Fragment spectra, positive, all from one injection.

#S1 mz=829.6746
184.073(60%) "C5H15NO4P+"
628.531(2%)
752.526(3%)
793.651(3%)
811.578(3%)
811.663(100%) "C47H92N2O6P+ (H2O lost)"
829.674(12%) "precursor"
ID: Best ion formula, uncertain: C47H94N2O7P+. Confidence 0.55. RT = 7.7 min

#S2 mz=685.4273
383.139(3%)
439.202(13%)
495.264(42%)
551.326(37%)
601.514(3%)
607.388(40%) "C36H57NaO4P+ (C6H6 lost)"
663.452(100%)
685.431(43%) "precursor"
ID: [M+Na]+ of C42H63O4P; best candidate, uncertain: Tris(2,4-di-tert-butylphenyl)phosphate, CC(C)(C)c1ccc(OP(=O)(Oc2ccc(C(C)(C)C)cc2C(C)(C)C)Oc2ccc(C(C)(C)C)cc2C(C)(C)C)c(C(C)(C)C)c1. Class: Organic phosphoric acids and derivatives. Confidence 0.63. RT = 7.7 min.
Structure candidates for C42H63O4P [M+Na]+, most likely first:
  Tris(2,4-di-tert-butylphenyl)phosphate, CC(C)(C)c1ccc(OP(=O)(Oc2ccc(C(C)(C)C)cc2C(C)(C)C)Oc2ccc(C(C)(C)C)cc2C(C)(C)C)c(C(C)(C)C)c1 63%
  tris(3,5-ditert-butylphenyl) phosphate, CC(C)(C)c1cc(OP(=O)(Oc2cc(C(C)(C)C)cc(C(C)(C)C)c2)Oc2cc(C(C)(C)C)cc(C(C)(C)C)c2)cc(C(C)(C)C)c1 5%
  none of these 32%

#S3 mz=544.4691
123.116(3%)
133.098(14%)
135.116(7%) "C10H15+"
137.133(5%) "C10H17+"
149.129(9%)
161.130(3%)
161.138(5%)
175.147(4%) "C13H19+"
243.215(5%)
369.351(100%) "C27H45+ (C8H17NO3 lost)"
413.260(71%)
527.435(9%)
ID: Best ion formula, uncertain: C35H62NO3+. Confidence 0.54. RT = 7.7 min

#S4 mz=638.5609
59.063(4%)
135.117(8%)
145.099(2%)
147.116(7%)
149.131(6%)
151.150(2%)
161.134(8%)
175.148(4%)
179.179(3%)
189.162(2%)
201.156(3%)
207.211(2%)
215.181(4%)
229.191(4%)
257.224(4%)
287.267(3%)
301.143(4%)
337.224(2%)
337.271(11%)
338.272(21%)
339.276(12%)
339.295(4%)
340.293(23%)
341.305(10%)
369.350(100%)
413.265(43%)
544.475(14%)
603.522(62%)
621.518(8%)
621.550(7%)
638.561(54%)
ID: Best ion formula, uncertain: C39H74NO5+. The selected precursor is its M+2 isotope peak. RT = 7.7 min

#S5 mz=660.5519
135.116(4%)
147.118(7%) "C11H15+"
149.134(6%)
161.130(5%)
163.147(6%) "C12H19+"
179.183(3%)
189.165(5%)
203.177(5%)
243.210(5%) "C18H27+"
269.229(4%)
287.234(4%) "C20H31O+"
287.265(3%)
301.147(4%)
337.272(22%) "C21H37O3+"
338.275(26%)
339.286(61%) "C21H39O3+"
340.291(31%)
341.294(18%)
361.279(6%)
368.194(3%)
369.350(100%) "C27H45+"
413.230(4%)
413.263(36%)
413.323(4%) "C24H45O5+"
544.482(11%)
582.482(4%)
601.518(3%)
602.522(5%)
603.521(95%)
621.539(22%) "C39H73O5+ (C2HN lost)"
625.520(15%) "C41H69O4+ (H2O + NH3 lost)"
638.561(63%)
638.598(6%)
643.515(9%)
643.534(4%) "C41H71O5+ (NH3 lost)"
660.551(23%) "precursor"
ID: Best ion formula, uncertain: C41H74NO5+. Class: Glycerolipids. Confidence 0.74. RT = 7.7 min

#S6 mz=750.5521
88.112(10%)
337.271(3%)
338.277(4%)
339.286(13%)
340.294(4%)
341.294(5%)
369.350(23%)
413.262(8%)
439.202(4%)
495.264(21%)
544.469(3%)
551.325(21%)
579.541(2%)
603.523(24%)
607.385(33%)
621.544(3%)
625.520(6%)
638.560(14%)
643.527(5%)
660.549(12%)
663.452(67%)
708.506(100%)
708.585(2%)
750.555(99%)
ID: Neutral losses: C3H6 to 708.506. Small ions: 88.112 C5H14N+. RT = 7.7 min

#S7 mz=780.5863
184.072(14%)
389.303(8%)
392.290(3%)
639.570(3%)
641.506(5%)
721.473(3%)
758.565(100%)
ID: Best ion formula, uncertain: C45H83NO7P+. Much of the strong signal is not assigned to this ion. RT = 7.8 min

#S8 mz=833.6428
184.072(3%)
389.303(7%)
392.289(3%)
597.484(3%)
639.569(4%)
650.516(1%)
650.582(9%)
721.473(3%)
758.567(40%)
774.570(18%) "C44H82NNaO6P+ (C3H9N lost)"
775.656(2%)
780.567(68%)
833.647(100%) "precursor"
ID: Best ion formula, uncertain: C47H91N2NaO6P+. This scan alone may not settle the call. Confidence 0.53. RT = 7.8 min

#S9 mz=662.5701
135.118(3%)
147.115(5%) "C11H15+"
149.131(2%)
161.133(7%) "C12H17+"
203.182(3%)
215.179(3%)
243.211(3%)
257.230(3%)
301.139(2%)
339.289(7%) "C21H39O3+"
365.309(6%)
369.352(100%) "C27H45+"
413.264(32%)
413.292(3%)
541.458(3%)
558.410(2%)
558.469(4%)
558.494(9%)
627.530(12%) "C41H71O4+ (H2O + NH3 lost)"
645.539(6%) "C41H73O5+ (NH3 lost)"
662.564(10%) "precursor"
ID: Best ion formula, uncertain: C41H76NO5+. RT = 7.9 min

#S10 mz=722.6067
135.115(4%)
147.114(4%)
161.132(2%)
175.147(2%)
301.217(5%) "C20H29O2+"
313.272(31%) "C19H37O3+"
319.222(2%)
367.330(3%)
369.350(100%) "C27H45+"
535.453(2%)
537.428(4%) "C36H57O3+ (C11H23NO lost)"
551.499(35%) "C35H67O4+ (C12H13N lost)"
581.528(3%)
586.539(5%) "C42H68N+ (C5H12O4 lost)"
669.557(8%) "C47H73O2+ (2 H2O + NH3 lost)"
687.565(7%) "C47H75O3+ (H2O + NH3 lost)"
722.597(27%)
ID: Best ion formula, uncertain: C47H80NO4+. Confidence 0.55. RT = 7.9 min

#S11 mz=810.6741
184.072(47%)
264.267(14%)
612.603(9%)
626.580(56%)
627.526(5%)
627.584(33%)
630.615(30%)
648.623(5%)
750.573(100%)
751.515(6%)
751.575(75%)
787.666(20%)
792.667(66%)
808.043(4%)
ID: Neutral losses: H2O to 792.667, C6H12O6 to 630.615. RT = 8.0 min

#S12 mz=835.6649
184.073(8%)
185.075(1%)
652.597(8%)
776.589(17%) "C44H84NNaO6P+ (C3H9N lost)"
796.672(1%)
814.614(1%)
814.683(22%)
832.988(1%)
835.662(100%) "precursor"
ID: Composition C47H93N2NaO6P+; not identified further. Class: Sphingolipids. Confidence 0.99. RT = 8.0 min

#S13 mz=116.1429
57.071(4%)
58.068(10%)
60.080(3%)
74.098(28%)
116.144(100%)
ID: C7H18N+; most likely C7H17N as [M+H]+. No structure assigned. RT = 8.0 min

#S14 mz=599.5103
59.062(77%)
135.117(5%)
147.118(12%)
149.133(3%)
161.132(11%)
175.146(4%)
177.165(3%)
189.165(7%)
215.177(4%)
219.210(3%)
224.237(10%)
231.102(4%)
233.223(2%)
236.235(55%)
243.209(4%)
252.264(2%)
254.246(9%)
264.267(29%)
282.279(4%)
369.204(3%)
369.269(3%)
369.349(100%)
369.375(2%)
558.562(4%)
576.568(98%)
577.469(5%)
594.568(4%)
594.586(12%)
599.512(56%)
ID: Small ions: 161.132 C12H17+, 135.117 C10H15+. RT = 8.0 min

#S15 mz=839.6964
184.072(33%) "C5H15NO4P+"
827.695(93%)
839.692(100%) "precursor"
ID: A weak lead: SM 44:3;O2, C49H95N2O6P, [M+H]+. Confidence 0.51. RT = 8.1 min

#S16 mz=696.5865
135.117(2%)
147.116(3%)
161.132(4%)
236.237(7%) "C16H30N+"
250.254(4%)
262.252(40%) "C18H32N+"
264.267(4%)
280.264(5%) "C18H34NO+"
293.211(5%) "C18H29O3+"
311.220(3%)
311.293(8%) "C20H39O2+"
367.336(4%) "C27H43+"
369.350(50%) "C27H45+"
572.573(3%)
581.537(8%)
584.573(13%) "C40H74NO+ (C5H4O3 lost)"
602.583(100%)
603.532(67%) "C39H71O4+ (C6H7N lost)"
620.595(23%)
661.553(7%) "C45H73O3+ (H2O + NH3 lost)"
679.558(5%)
696.589(79%) "precursor"
ID: Best ion formula, uncertain: C45H78NO4+. Class: Steroids and steroid derivatives. This scan alone may not settle the call. Confidence 0.88. RT = 8.2 min

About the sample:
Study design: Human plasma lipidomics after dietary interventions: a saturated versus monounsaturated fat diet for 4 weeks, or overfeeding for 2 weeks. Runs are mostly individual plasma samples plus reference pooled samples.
This injection: run type: pooled QC
Data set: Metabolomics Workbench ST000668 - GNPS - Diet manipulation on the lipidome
